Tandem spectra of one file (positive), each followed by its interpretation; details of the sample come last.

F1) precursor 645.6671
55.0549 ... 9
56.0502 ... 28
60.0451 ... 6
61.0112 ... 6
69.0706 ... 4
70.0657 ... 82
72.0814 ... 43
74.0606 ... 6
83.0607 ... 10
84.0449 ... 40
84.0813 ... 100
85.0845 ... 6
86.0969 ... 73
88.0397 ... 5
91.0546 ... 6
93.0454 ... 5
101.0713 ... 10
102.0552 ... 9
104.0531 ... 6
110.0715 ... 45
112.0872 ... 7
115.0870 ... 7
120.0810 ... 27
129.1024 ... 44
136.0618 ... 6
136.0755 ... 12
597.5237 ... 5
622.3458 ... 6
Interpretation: Tentative formulas, best first: C43H85N2O+ (score 0.16, explains 84%). By mass alone: 120.0810 C8H10N+, 115.0870 C5H11N2O+, 102.0552 C4H8NO2+, 101.0713 C4H9N2O+, 91.0546 C7H7+, 86.0969 C5H12N+, 84.0813 C5H10N+, 84.0449 C4H6NO+, 83.0607 C4H7N2+, 74.0606 C3H8NO+, 72.0814 C4H10N+, 70.0657 C4H8N+, 60.0451 C2H6NO+, 56.0502 C3H6N+, 55.0549 C4H7+. Possible markers: 120.0810 (phenylalanine immonium), 86.0969 (leucine or isoleucine immonium), 84.0813 (lysine or pipecolate immonium). Elutes at 6.0 min.

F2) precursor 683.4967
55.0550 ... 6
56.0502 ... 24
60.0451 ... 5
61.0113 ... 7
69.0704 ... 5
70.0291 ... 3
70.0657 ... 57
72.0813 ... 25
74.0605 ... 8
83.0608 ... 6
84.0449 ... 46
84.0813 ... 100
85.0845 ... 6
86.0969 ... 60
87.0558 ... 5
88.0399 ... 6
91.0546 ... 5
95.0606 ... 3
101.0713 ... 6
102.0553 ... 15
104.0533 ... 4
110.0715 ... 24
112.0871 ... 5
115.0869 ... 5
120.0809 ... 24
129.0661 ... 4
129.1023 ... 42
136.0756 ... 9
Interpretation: Tentative formulas, best first: C41H67N2O6+ (score 0.37, explains 89%). By mass alone: 120.0809 C8H10N+, 115.0869 C5H11N2O+, 112.0871 C5H10N3+, 110.0715 C5H8N3+, 102.0553 C4H8NO2+, 101.0713 C4H9N2O+, 88.0399 C3H6NO2+, 86.0969 C5H12N+, 84.0813 C5H10N+, 84.0449 C4H6NO+, 83.0608 C4H7N2+, 74.0605 C3H8NO+, 72.0813 C4H10N+, 70.0657 C4H8N+, 69.0704 C5H9+, 60.0451 C2H6NO+, 56.0502 C3H6N+, 55.0550 C4H7+. Possible markers: 120.0809 (phenylalanine immonium), 110.0715 (histidine immonium), 86.0969 (leucine or isoleucine immonium). Elutes at 6.1 min.

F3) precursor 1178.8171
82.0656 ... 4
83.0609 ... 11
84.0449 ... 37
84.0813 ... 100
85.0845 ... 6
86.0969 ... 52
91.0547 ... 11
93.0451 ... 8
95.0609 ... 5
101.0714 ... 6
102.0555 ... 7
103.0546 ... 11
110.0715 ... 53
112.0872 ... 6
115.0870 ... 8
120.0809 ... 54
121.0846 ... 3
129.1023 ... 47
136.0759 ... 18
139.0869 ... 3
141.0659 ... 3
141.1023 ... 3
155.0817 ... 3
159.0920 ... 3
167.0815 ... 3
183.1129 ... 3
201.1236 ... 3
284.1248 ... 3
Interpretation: By mass alone: 120.0809 C8H10N+, 115.0870 C5H11N2O+, 103.0546 C8H7+, 102.0555 C4H8NO2+, 101.0714 C4H9N2O+, 93.0451 C5H5N2+, 91.0547 C7H7+, 86.0969 C5H12N+, 84.0813 C5H10N+, 84.0449 C4H6NO+, 83.0609 C4H7N2+. Possible markers: 120.0809 (phenylalanine immonium), 86.0969 (leucine or isoleucine immonium), 84.0813 (lysine or pipecolate immonium). Elutes at 6.1 min.

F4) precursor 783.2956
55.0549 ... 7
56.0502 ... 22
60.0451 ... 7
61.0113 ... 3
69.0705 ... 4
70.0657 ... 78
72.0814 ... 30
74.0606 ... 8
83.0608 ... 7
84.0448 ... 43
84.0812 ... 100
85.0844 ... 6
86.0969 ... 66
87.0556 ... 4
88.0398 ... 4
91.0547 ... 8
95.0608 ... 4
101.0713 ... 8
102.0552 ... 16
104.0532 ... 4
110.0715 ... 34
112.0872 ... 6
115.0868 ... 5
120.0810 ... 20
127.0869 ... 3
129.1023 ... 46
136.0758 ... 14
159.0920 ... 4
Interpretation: By mass alone: 120.0810 C8H10N+, 115.0868 C5H11N2O+, 110.0715 C5H8N3+, 102.0552 C4H8NO2+, 101.0713 C4H9N2O+, 91.0547 C7H7+, 86.0969 C5H12N+, 84.0812 C5H10N+, 84.0448 C4H6NO+, 83.0608 C4H7N2+, 74.0606 C3H8NO+, 72.0814 C4H10N+, 70.0657 C4H8N+, 60.0451 C2H6NO+, 56.0502 C3H6N+, 55.0549 C4H7+. Possible markers: 120.0810 (phenylalanine immonium), 110.0715 (histidine immonium), 86.0969 (leucine or isoleucine immonium). Elutes at 6.1 min.

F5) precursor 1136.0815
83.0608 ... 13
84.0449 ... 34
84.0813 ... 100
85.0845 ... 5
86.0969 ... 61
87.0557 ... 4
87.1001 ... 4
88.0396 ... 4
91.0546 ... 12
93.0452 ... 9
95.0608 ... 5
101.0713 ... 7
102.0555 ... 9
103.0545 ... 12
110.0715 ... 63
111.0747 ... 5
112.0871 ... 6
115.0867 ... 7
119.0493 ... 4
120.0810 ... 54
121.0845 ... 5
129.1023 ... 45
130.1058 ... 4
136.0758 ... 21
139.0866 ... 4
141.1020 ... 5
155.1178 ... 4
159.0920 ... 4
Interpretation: By mass alone: 120.0810 C8H10N+, 115.0867 C5H11N2O+, 112.0871 C5H10N3+, 103.0545 C8H7+, 102.0555 C4H8NO2+, 101.0713 C4H9N2O+, 93.0452 C5H5N2+, 91.0546 C7H7+, 86.0969 C5H12N+, 84.0813 C5H10N+, 84.0449 C4H6NO+, 83.0608 C4H7N2+. Possible markers: 120.0810 (phenylalanine immonium), 86.0969 (leucine or isoleucine immonium), 84.0813 (lysine or pipecolate immonium). Elutes at 6.0 min.

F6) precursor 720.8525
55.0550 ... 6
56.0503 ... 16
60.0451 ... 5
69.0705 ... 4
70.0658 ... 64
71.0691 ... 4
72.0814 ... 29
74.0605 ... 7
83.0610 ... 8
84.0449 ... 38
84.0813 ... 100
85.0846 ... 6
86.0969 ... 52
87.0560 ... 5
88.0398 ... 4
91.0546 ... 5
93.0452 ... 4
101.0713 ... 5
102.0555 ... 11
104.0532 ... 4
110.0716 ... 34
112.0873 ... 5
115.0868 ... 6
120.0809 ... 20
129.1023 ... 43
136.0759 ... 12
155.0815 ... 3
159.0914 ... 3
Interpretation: By mass alone: 120.0809 C8H10N+, 115.0868 C5H11N2O+, 102.0555 C4H8NO2+, 101.0713 C4H9N2O+, 91.0546 C7H7+, 86.0969 C5H12N+, 84.0813 C5H10N+, 84.0449 C4H6NO+, 83.0610 C4H7N2+, 74.0605 C3H8NO+, 72.0814 C4H10N+, 70.0658 C4H8N+, 60.0451 C2H6NO+, 56.0503 C3H6N+, 55.0550 C4H7+. Possible markers: 120.0809 (phenylalanine immonium), 86.0969 (leucine or isoleucine immonium), 84.0813 (lysine or pipecolate immonium). Elutes at 6.1 min.

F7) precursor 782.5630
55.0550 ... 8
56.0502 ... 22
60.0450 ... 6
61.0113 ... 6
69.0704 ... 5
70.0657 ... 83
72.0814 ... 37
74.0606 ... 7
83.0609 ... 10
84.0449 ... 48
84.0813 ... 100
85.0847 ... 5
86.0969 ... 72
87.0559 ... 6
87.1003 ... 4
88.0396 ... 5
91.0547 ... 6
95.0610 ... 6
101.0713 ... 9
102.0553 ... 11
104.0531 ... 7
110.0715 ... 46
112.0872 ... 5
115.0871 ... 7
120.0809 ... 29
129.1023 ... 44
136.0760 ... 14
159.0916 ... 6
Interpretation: By mass alone: 159.0916 C10H11N2+, 120.0809 C8H10N+, 115.0871 C5H11N2O+, 102.0553 C4H8NO2+, 101.0713 C4H9N2O+, 95.0610 C5H7N2+, 91.0547 C7H7+, 88.0396 C3H6NO2+, 87.0559 C3H7N2O+, 86.0969 C5H12N+, 84.0813 C5H10N+, 84.0449 C4H6NO+, 83.0609 C4H7N2+, 74.0606 C3H8NO+, 72.0814 C4H10N+, 70.0657 C4H8N+, 69.0704 C5H9+, 60.0450 C2H6NO+, 56.0502 C3H6N+, 55.0550 C4H7+. Possible markers: 120.0809 (phenylalanine immonium), 86.0969 (leucine or isoleucine immonium), 84.0813 (lysine or pipecolate immonium). Elutes at 6.0 min.

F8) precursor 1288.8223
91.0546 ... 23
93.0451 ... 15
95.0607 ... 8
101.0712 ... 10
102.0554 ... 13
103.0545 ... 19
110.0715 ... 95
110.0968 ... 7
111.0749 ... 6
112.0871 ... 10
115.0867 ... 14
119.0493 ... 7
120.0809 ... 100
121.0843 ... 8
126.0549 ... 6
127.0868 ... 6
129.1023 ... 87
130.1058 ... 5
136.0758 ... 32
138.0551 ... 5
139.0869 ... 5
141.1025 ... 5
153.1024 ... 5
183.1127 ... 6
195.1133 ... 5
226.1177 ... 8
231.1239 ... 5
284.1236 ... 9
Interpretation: By mass alone: 120.0809 C8H10N+, 115.0867 C5H11N2O+, 112.0871 C5H10N3+, 110.0968 C7H12N+, 103.0545 C8H7+, 102.0554 C4H8NO2+, 101.0712 C4H9N2O+, 95.0607 C5H7N2+, 93.0451 C5H5N2+, 91.0546 C7H7+. Possible markers: 120.0809 (phenylalanine immonium), 91.0546 (benzyl or tropylium). Elutes at 6.0 min.

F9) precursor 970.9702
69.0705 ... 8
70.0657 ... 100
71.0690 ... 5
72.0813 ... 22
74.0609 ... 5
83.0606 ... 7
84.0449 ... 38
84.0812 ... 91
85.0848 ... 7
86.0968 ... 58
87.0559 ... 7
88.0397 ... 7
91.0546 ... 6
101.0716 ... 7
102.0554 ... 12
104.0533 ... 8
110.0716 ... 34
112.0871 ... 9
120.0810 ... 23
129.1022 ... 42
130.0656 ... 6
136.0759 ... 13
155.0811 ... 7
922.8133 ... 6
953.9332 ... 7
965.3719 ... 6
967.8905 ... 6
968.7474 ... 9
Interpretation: By mass alone: 130.0656 C9H8N+, 120.0810 C8H10N+, 112.0871 C5H10N3+, 102.0554 C4H8NO2+, 101.0716 C4H9N2O+, 91.0546 C7H7+, 88.0397 C3H6NO2+, 87.0559 C3H7N2O+, 86.0968 C5H12N+, 84.0812 C5H10N+, 84.0449 C4H6NO+, 83.0606 C4H7N2+, 74.0609 C3H8NO+, 72.0813 C4H10N+, 70.0657 C4H8N+, 69.0705 C5H9+. Possible markers: 120.0810 (phenylalanine immonium), 86.0968 (leucine or isoleucine immonium), 84.0812 (lysine or pipecolate immonium). Elutes at 6.2 min.

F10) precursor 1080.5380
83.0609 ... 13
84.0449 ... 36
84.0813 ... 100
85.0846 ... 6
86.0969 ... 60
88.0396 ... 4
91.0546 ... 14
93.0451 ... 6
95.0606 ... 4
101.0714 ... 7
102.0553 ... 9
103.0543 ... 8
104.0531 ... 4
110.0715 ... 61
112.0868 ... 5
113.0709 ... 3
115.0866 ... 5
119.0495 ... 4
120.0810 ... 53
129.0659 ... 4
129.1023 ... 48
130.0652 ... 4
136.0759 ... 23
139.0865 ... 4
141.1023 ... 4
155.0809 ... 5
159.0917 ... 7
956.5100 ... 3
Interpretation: By mass alone: 159.0917 C10H11N2+, 120.0810 C8H10N+, 115.0866 C5H11N2O+, 112.0868 C5H10N3+, 103.0543 C8H7+, 102.0553 C4H8NO2+, 101.0714 C4H9N2O+, 93.0451 C5H5N2+, 91.0546 C7H7+, 86.0969 C5H12N+, 84.0813 C5H10N+, 84.0449 C4H6NO+, 83.0609 C4H7N2+. Possible markers: 120.0810 (phenylalanine immonium), 86.0969 (leucine or isoleucine immonium), 84.0813 (lysine or pipecolate immonium). Elutes at 6.0 min.

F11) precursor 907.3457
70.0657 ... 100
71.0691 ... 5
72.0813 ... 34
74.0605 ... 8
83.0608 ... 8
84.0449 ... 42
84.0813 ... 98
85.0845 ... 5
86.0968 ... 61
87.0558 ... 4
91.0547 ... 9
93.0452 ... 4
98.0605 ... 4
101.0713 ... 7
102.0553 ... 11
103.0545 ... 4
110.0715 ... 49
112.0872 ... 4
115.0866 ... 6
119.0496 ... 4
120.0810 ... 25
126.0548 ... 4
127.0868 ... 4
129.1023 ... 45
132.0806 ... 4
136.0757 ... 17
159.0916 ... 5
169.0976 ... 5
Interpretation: By mass alone: 120.0810 C8H10N+, 115.0866 C5H11N2O+, 102.0553 C4H8NO2+, 101.0713 C4H9N2O+, 91.0547 C7H7+, 86.0968 C5H12N+, 84.0813 C5H10N+, 84.0449 C4H6NO+, 83.0608 C4H7N2+, 74.0605 C3H8NO+, 72.0813 C4H10N+, 70.0657 C4H8N+. Possible markers: 120.0810 (phenylalanine immonium), 86.0968 (leucine or isoleucine immonium), 84.0813 (lysine or pipecolate immonium). Elutes at 6.1 min.

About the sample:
Organism: Golden Syrian hamster
MS platform: Q Exactive Plus
Run details: health: infected with Leishmania donovani; treatment: no antibiotics; material: spleen; method: C8 column, positive mode, Q Exactive Plus
Title: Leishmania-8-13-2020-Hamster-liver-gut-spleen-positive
